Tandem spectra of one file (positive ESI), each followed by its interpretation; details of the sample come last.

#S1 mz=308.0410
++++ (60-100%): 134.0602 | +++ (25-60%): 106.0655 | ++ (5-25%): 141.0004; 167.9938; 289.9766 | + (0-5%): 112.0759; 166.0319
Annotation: C14H14NO3S2+; most likely C14H13NO3S2 as [M+H]+. No structure assigned. Estimated probability 0.80. Eluted at 507 s.
Annotated peaks: 106.0655 C7H8N+; 112.0759 C6H10NO+; 134.0602 C8H8NO+; 141.0004 C6H5O2S+; 166.0319 C8H8NOS+; 167.9938 C7H6NS2+

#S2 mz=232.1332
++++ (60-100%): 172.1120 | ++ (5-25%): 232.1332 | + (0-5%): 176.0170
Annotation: C14H18NO2+; most likely C14H17NO2 as [M+H]+. No structure assigned. Estimated probability 0.79. Eluted at 510 s.
Annotated peaks: 172.1120 C12H14N+; 232.1332 C14H18NO2+ precursor

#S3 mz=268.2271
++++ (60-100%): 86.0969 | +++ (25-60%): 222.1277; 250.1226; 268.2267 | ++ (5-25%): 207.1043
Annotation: Tentative composition C16H30NO2+. Estimated probability 0.81. Eluted at 510 s.
Annotated peaks: 86.0969 C5H12N+; 268.2267 C16H30NO2+ precursor

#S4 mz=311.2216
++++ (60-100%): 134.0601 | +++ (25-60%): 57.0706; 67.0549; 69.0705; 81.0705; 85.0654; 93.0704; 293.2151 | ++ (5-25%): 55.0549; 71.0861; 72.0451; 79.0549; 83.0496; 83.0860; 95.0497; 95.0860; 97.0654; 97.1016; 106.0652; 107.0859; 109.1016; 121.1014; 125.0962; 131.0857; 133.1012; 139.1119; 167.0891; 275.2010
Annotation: The ion is C18H31O4+. Estimated probability 1.00. Eluted at 511 s.
Annotated peaks: 55.0549 C4H7+; 57.0706 C4H9+; 67.0549 C5H7+; 69.0705 C5H9+; 71.0861 C5H11+; 79.0549 C6H7+; 81.0705 C6H9+; 83.0496 C5H7O+; 83.0860 C6H11+; 85.0654 C5H9O+; 93.0704 C7H9+; 95.0497 C6H7O+; 95.0860 C7H11+; 97.0654 C6H9O+; 97.1016 C7H13+; 107.0859 C8H11+; 109.1016 C8H13+; 121.1014 C9H13+; 125.0962 C8H13O+; 131.0857 C10H11+; 133.1012 C10H13+; 139.1119 C9H15O+; 275.2010 C18H27O2+

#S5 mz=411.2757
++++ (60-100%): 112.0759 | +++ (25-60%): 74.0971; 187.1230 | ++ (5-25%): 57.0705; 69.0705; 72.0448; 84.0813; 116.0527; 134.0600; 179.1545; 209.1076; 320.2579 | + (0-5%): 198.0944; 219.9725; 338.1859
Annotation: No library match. Formula candidates: C24H35N4O2+ (score 0.30, explains 79%). Small ions: 134.0600 C8H8NO+, 112.0759 C6H10NO+, 84.0813 C5H10N+, 74.0971 C4H12N+, 72.0448 C3H6NO+, 69.0705 C5H9+, 57.0705 C4H9+. Eluted at 516 s.

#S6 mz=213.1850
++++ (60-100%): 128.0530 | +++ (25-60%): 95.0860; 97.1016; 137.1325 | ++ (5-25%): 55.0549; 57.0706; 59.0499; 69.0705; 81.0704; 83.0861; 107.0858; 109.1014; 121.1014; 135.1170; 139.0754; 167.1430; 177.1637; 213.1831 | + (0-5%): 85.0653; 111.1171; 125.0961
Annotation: C13H25O2+; most likely C13H24O2 as [M+H]+. No structure assigned. Estimated probability 0.98. Eluted at 517 s.
Annotated peaks: 55.0549 C4H7+; 57.0706 C4H9+; 59.0499 C3H7O+; 69.0705 C5H9+; 81.0704 C6H9+; 83.0861 C6H11+; 85.0653 C5H9O+; 95.0860 C7H11+; 97.1016 C7H13+; 107.0858 C8H11+; 109.1014 C8H13+; 111.1171 C8H15+; 125.0961 C8H13O+; 135.1170 C10H15+; 137.1325 C10H17+; 167.1430 C11H19O+; 177.1637 C13H21+; 213.1831 C13H25O2+ precursor

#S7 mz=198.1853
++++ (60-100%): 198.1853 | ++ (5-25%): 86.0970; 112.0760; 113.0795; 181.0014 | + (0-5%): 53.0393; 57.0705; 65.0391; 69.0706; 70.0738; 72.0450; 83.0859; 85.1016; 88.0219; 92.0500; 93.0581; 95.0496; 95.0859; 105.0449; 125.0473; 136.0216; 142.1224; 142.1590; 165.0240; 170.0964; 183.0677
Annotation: C12H24NO+; most likely C12H23NO as [M+H]+. No structure assigned. Estimated probability 0.80. Eluted at 519 s.
Annotated peaks: 53.0393 C4H5+; 57.0705 C4H9+; 65.0391 C5H5+; 69.0706 C5H9+; 72.0450 C3H6NO+; 83.0859 C6H11+; 85.1016 C6H13+; 86.0970 C5H12N+; 95.0496 C6H7O+; 95.0859 C7H11+; 112.0760 C6H10NO+; 142.1224 C8H16NO+; 142.1590 C9H20N+; 198.1853 C12H24NO+ precursor

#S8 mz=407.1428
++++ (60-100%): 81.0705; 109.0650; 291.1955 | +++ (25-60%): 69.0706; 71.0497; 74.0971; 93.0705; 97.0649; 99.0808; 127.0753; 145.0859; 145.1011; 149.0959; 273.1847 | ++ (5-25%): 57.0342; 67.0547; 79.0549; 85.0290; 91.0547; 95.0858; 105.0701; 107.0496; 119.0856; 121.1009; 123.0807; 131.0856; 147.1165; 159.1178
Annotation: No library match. No confident formula. Small ions: 159.1178 C12H15+, 145.0859 C7H13O3+, 131.0856 C10H11+, 127.0753 C7H11O2+, 123.0807 C8H11O+, 119.0856 C9H11+, 109.0650 C7H9O+, 107.0496 C7H7O+, 105.0701 C8H9+, 99.0808 C6H11O+, 97.0649 C6H9O+, 95.0858 C7H11+, 93.0705 C7H9+, 91.0547 C7H7+, 85.0290 C4H5O2+, 81.0705 C6H9+, 79.0549 C6H7+, 74.0971 C4H12N+, 71.0497 C4H7O+, 67.0547 C5H7+. Eluted at 523 s.

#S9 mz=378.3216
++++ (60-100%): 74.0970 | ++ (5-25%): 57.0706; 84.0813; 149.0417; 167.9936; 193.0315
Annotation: Tentative composition C20H44NO5+. Estimated probability 0.70. Eluted at 524 s.
Annotated peaks: 57.0706 C4H9+; 74.0970 C4H12N+; 84.0813 C5H10N+

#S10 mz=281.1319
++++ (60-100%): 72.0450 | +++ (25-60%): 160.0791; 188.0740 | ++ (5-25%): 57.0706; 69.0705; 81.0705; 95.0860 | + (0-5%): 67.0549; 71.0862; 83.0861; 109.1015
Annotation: C14H21N2O2S+; most likely C14H20N2O2S as [M+H]+. No structure assigned. Estimated probability 0.85. Eluted at 528 s.
Annotated peaks: 57.0706 C4H9+; 67.0549 C5H7+; 69.0705 C5H9+; 71.0862 C5H11+; 72.0450 C3H6NO+; 81.0705 C6H9+; 83.0861 C6H11+; 95.0860 C7H11+; 109.1015 C8H13+; 160.0791 C7H14NOS+; 188.0740 C8H14NO2S+

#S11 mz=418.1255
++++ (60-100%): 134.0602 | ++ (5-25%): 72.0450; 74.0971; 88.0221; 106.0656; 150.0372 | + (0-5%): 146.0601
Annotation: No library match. Formula candidates: C20H24N3O3S2+ (score 0.79, explains 83%). The first would be C20H23N3O3S2 as [M+H]+. Assuming C20H24N3O3S2+: peaks explained: 150.0372 C8H8NS+, 146.0601 C9H8NO+, 134.0602 C8H8NO+, 106.0656 C7H8N+, 88.0221 C3H6NS+, 74.0971 C4H12N+, 72.0450 C3H6NO+. Eluted at 528 s.

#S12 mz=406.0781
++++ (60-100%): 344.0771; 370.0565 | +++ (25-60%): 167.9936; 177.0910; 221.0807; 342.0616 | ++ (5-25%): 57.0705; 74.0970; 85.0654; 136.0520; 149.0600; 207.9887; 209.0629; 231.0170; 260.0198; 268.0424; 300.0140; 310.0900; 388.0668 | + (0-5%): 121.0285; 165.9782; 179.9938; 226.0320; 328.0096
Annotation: C19H20NO5S2+; most likely C19H19NO5S2 as [M+H]+. No structure assigned. Eluted at 530 s.

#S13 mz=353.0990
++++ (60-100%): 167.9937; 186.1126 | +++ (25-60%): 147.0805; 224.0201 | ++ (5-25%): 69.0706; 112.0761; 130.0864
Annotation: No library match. Formula candidates: C16H21N2O3S2+ (score 0.50, explains 83%). Small ions: 147.0805 C10H11O+, 130.0864 C6H12NO2+, 112.0761 C6H10NO+. Eluted at 531 s.

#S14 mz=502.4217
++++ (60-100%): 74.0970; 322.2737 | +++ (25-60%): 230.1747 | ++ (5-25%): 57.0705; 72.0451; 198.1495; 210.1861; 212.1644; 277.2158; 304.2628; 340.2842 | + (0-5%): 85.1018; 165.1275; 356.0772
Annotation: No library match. No confident formula. Small ions: 74.0970 C4H12N+, 57.0705 C4H9+. Eluted at 531 s.

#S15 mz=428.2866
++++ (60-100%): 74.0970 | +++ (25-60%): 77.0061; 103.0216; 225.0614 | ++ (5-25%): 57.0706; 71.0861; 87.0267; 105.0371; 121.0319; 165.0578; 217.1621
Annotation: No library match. No confident formula. Small ions: 74.0970 C4H12N+, 71.0861 C5H11+. Eluted at 533 s.

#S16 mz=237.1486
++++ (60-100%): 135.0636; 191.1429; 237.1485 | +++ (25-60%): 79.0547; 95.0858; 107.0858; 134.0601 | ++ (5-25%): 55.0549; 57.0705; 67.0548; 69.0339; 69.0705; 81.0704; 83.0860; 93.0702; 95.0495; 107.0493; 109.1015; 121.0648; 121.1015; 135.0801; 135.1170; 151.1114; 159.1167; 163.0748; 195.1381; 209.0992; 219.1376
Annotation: C14H21O3+; most likely C14H20O3 as [M+H]+. No structure assigned. Estimated probability 0.83. Eluted at 542 s.
Annotated peaks: 55.0549 C4H7+; 57.0705 C4H9+; 67.0548 C5H7+; 69.0339 C4H5O+; 69.0705 C5H9+; 79.0547 C6H7+; 81.0704 C6H9+; 83.0860 C6H11+; 93.0702 C7H9+; 95.0495 C6H7O+; 95.0858 C7H11+; 107.0493 C7H7O+; 107.0858 C8H11+; 109.1015 C8H13+; 121.0648 C8H9O+; 121.1015 C9H13+; 135.0801 C9H11O+; 135.1170 C10H15+; 151.1114 C10H15O+; 159.1167 C12H15+; 163.0748 C10H11O2+; 191.1429 C13H19O+; 195.1381 C12H19O2+; 237.1485 C14H21O3+ precursor

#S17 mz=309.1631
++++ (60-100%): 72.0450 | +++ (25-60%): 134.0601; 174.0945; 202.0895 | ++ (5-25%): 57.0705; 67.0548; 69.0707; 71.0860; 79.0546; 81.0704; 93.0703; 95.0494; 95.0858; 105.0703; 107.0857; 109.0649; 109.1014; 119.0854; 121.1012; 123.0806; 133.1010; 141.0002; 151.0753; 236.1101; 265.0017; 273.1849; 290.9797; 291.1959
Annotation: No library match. No confident formula. Small ions: 134.0601 C8H8NO+, 123.0806 C8H11O+, 121.1012 C9H13+, 119.0854 C9H11+, 109.1014 C8H13+, 109.0649 C7H9O+, 107.0857 C8H11+, 105.0703 C8H9+, 95.0858 C7H11+, 95.0494 C6H7O+, 93.0703 C7H9+, 81.0704 C6H9+, 79.0546 C6H7+, 72.0450 C3H6NO+, 71.0860 C5H11+, 67.0548 C5H7+. Eluted at 543 s.

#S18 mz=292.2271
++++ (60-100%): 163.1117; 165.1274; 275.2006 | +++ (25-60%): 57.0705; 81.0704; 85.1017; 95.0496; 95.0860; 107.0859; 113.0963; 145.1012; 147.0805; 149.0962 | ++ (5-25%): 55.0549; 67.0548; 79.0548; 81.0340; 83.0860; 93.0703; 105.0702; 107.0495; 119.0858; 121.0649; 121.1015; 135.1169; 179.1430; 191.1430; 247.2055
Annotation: Tentative composition C18H30NO2+. This scan alone may not settle the call. Estimated probability 0.77. Eluted at 544 s.
Annotated peaks: 55.0549 C4H7+; 57.0705 C4H9+; 67.0548 C5H7+; 79.0548 C6H7+; 81.0340 C5H5O+; 81.0704 C6H9+; 83.0860 C6H11+; 85.1017 C6H13+; 93.0703 C7H9+; 95.0496 C6H7O+; 95.0860 C7H11+; 105.0702 C8H9+; 107.0495 C7H7O+; 107.0859 C8H11+; 113.0963 C7H13O+; 119.0858 C9H11+; 121.0649 C8H9O+; 121.1015 C9H13+; 135.1169 C10H15+; 145.1012 C11H13+; 147.0805 C10H11O+; 149.0962 C10H13O+; 163.1117 C11H15O+; 165.1274 C11H17O+; 179.1430 C12H19O+; 191.1430 C13H19O+; 247.2055 C17H27O+; 275.2006 C18H27O2+

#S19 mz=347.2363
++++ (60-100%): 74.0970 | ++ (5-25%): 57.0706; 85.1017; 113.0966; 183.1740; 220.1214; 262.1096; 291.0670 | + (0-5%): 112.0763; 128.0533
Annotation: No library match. Formula candidates: C17H35N2O3S+ (score 0.12, explains 54%). Small ions: 113.0966 C7H13O+, 85.1017 C6H13+, 74.0970 C4H12N+. Eluted at 545 s.

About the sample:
Mass spectrometer: Q Exactive HF
Preparation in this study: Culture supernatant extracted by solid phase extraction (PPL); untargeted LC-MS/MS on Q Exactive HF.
Material: culture supernatant
Extract: solid phase extraction (PPL)
Dataset: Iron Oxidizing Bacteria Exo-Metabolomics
Tags: Non-targeted Metabolomics, Iron Oxidizing Bacteria, Exo-Metabolome
